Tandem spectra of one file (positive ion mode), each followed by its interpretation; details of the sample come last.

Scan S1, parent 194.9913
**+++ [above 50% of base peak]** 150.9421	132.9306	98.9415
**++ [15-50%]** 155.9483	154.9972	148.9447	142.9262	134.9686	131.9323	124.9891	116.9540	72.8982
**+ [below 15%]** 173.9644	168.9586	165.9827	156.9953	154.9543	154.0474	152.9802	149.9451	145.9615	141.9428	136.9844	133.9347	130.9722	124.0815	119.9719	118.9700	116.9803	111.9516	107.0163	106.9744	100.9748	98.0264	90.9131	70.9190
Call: Reads as inorganic or metal-containing ion. tR 16 s.

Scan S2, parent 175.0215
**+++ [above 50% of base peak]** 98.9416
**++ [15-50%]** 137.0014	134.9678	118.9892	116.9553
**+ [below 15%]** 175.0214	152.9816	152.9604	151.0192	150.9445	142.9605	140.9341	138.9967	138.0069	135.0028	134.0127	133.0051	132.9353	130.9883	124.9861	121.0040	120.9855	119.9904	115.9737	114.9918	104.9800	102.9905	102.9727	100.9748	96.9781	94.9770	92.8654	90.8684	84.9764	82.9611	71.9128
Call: Reads as inorganic or metal-containing ion. tR 15 s.

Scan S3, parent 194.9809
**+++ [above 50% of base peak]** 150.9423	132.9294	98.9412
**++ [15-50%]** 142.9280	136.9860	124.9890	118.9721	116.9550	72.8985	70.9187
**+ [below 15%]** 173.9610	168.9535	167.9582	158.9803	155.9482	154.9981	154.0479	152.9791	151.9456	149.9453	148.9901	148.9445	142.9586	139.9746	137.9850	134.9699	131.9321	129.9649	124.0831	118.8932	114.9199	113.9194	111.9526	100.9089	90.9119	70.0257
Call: Reads as inorganic or metal-containing ion. tR 17 s.

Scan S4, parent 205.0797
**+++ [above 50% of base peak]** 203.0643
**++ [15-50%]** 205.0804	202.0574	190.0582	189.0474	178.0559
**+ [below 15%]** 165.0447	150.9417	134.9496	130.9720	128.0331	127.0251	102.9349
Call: Best ion formula, uncertain: C11H13N2S+. tR 232 s.

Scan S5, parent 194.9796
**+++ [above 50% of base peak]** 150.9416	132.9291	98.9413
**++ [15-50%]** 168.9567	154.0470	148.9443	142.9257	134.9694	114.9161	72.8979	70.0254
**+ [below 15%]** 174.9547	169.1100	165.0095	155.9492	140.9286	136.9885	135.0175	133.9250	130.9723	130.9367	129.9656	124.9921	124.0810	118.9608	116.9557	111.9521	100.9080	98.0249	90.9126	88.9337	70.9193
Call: Reads as inorganic or metal-containing ion. tR 51 s.

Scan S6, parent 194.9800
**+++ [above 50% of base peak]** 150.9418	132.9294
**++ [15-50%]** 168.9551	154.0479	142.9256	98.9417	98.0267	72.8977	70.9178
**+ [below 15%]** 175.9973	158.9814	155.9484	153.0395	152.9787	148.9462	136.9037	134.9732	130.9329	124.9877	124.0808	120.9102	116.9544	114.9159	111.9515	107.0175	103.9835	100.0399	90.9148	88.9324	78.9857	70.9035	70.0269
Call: Reads as inorganic or metal-containing ion. tR 124 s.

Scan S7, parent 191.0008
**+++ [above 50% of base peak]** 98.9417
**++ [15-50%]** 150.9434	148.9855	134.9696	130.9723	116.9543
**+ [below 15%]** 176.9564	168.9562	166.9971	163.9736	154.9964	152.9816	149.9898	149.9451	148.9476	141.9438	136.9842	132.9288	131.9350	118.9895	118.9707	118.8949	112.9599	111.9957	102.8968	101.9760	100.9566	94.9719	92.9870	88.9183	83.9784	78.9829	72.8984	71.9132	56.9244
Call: Reads as inorganic or metal-containing ion. tR 18 s.

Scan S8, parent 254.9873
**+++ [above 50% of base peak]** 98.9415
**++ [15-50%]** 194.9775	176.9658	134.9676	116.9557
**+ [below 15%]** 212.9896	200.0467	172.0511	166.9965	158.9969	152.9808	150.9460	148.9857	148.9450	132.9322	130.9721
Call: Reads as inorganic or metal-containing ion. tR 240 s.

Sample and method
Mass spectrometer: impact HD
Preparation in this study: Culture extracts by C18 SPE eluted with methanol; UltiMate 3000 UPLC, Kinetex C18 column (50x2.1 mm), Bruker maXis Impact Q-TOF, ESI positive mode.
Run details: run type: pooled QC
Data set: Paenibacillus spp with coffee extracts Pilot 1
Keywords: Paenibacillus, Coffee
